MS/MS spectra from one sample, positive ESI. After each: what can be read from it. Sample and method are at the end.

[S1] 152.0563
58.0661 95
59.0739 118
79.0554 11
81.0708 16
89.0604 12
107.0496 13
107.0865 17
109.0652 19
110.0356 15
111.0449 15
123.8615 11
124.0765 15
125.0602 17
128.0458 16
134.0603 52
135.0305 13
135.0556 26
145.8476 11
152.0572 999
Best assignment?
Fragments with one fitting formula: 89.0604 C4H9O2+. No confident formula. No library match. Elutes at 5.5 min.

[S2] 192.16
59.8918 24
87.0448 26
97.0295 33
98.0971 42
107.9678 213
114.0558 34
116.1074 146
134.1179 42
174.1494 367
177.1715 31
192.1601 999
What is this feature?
Fragments with one fitting formula: 134.1179 C6H16NO2+. No confident formula. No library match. Elutes at 5.6 min.

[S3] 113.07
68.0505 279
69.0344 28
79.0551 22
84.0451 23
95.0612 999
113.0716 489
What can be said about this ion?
Fragments with one fitting formula: 95.0612 C5H7N2+, 68.0505 C4H6N+. No confident formula. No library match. Elutes at 5.6 min.

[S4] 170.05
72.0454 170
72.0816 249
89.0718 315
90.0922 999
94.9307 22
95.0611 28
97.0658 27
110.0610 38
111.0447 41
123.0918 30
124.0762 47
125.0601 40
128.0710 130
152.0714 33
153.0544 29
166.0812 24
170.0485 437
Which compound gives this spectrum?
Fragments with one fitting formula: 90.0922 C4H12NO+, 72.0816 C4H10N+. No confident formula. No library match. Elutes at 5.6 min.

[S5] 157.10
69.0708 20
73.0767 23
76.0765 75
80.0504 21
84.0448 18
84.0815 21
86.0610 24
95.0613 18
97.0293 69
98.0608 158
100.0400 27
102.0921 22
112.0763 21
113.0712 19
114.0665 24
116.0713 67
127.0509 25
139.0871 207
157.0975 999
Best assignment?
Fragments with one fitting formula: 97.0293 C5H5O2+, 95.0613 C5H7N2+, 86.0610 C4H8NO+, 80.0504 C5H6N+, 69.0708 C5H9+. No confident formula. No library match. Elutes at 5.6 min.

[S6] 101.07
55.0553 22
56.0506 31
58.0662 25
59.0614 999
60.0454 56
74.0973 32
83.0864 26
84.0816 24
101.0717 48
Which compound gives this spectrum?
Fragments with one fitting formula: 60.0454 C2H6NO+, 59.0614 C2H7N2+. No confident formula. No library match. Elutes at 5.7 min.

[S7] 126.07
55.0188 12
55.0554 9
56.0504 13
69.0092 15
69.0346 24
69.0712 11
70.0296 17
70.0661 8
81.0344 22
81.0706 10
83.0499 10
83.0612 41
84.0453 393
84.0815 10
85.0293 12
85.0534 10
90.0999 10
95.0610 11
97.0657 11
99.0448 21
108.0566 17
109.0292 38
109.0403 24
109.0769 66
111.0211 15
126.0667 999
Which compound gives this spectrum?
Fragments with one fitting formula: 99.0448 C5H7O2+, 81.0344 C5H5O+, 69.0346 C4H5O+. No confident formula. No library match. Elutes at 5.7 min.

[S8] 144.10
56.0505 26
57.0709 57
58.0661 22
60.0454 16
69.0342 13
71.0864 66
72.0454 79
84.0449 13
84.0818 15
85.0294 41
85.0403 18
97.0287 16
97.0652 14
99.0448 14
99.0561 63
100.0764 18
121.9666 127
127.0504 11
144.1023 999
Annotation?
Fragments with one fitting formula: 100.0764 C5H10NO+, 99.0561 C4H7N2O+, 85.0403 C3H5N2O+, 84.0449 C4H6NO+, 72.0454 C3H6NO+. No confident formula. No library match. Elutes at 5.7 min.

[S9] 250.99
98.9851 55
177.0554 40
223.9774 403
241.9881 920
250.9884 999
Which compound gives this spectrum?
Reads as inorganic or metal-containing ion. Elutes at 5.7 min.

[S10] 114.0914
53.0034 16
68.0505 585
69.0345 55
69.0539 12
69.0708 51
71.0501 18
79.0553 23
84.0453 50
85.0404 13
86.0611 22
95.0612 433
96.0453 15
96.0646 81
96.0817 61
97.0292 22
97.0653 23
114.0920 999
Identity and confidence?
Fragments with one fitting formula: 96.0817 C6H10N+, 84.0453 C4H6NO+, 69.0708 C5H9+, 69.0345 C4H5O+, 68.0505 C4H6N+. No confident formula. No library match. Elutes at 5.7 min.

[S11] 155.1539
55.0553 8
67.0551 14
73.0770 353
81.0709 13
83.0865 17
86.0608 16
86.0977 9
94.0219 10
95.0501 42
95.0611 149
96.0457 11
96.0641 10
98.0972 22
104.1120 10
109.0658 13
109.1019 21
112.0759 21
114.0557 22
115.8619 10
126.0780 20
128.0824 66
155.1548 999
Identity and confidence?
Fragments with one fitting formula: 109.1019 C8H13+, 98.0972 C6H12N+, 73.0770 C3H9N2+. No confident formula. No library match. Elutes at 5.7 min.

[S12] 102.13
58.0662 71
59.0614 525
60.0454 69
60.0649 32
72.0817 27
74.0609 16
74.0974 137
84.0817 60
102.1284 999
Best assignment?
Fragments with one fitting formula: 74.0974 C4H12N+, 72.0817 C4H10N+, 58.0662 C3H8N+. No confident formula. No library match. Elutes at 5.8 min.

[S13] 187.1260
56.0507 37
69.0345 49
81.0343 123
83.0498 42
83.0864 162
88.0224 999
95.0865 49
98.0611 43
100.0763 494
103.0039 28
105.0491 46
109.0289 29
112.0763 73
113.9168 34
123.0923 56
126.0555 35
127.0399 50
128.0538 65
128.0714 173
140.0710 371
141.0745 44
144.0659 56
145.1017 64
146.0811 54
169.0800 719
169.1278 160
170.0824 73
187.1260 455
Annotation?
Fragments with one fitting formula: 83.0864 C6H11+. No confident formula. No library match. Elutes at 5.8 min.

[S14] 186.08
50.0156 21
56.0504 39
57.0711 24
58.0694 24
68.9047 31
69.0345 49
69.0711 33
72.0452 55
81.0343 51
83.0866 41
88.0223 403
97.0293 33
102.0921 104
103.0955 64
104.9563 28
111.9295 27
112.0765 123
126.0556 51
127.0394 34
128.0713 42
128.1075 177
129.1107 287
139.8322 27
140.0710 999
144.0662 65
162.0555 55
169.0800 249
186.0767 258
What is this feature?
No confident formula. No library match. Elutes at 5.8 min.

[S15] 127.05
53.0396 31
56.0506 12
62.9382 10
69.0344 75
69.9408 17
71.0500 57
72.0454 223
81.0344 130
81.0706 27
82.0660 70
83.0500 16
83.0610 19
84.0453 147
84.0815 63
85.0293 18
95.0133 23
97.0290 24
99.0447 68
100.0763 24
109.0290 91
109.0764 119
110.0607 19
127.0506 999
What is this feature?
Fragments with one fitting formula: 99.0447 C5H7O2+, 97.0290 C5H5O2+, 95.0133 C5H3O2+, 85.0293 C4H5O2+, 84.0453 C4H6NO+, 83.0610 C4H7N2+, 83.0500 C5H7O+, 81.0344 C5H5O+, 72.0454 C3H6NO+, 71.0500 C4H7O+, 69.0344 C4H5O+, 56.0506 C3H6N+, 53.0396 C4H5+. No confident formula. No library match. Elutes at 5.8 min.

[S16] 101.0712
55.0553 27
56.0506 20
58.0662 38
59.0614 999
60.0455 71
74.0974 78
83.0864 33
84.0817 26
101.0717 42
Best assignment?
Fragments with one fitting formula: 60.0455 C2H6NO+, 59.0614 C2H7N2+. No confident formula. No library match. Elutes at 5.8 min.

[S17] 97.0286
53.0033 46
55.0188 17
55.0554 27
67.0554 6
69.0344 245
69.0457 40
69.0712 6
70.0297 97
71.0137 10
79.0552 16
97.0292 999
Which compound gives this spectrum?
Fragments with one fitting formula: 69.0344 C4H5O+, 55.0188 C3H3O+. No confident formula. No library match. Elutes at 5.9 min.

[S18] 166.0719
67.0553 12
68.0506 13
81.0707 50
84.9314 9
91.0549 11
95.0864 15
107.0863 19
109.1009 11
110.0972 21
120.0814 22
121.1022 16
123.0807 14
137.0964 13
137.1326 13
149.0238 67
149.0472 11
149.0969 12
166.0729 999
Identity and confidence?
No confident formula. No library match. Elutes at 5.9 min.

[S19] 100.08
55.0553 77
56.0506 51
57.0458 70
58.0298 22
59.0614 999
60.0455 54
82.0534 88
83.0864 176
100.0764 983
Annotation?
No confident formula. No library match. Elutes at 5.9 min.

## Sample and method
Species: Mycobacterium_sp
Mass spectrometer: Q Exactive
Preparation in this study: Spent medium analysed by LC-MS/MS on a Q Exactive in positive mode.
Method: Q Exactive, positive mode, LC-MS/MS
Strain: URHB0044
Material: spent medium
Treatment: bacterial isolate incubation in plant exudates
Study: Avena isolates exudates uptake
Tags: Avena, isolates, exudates, uptake
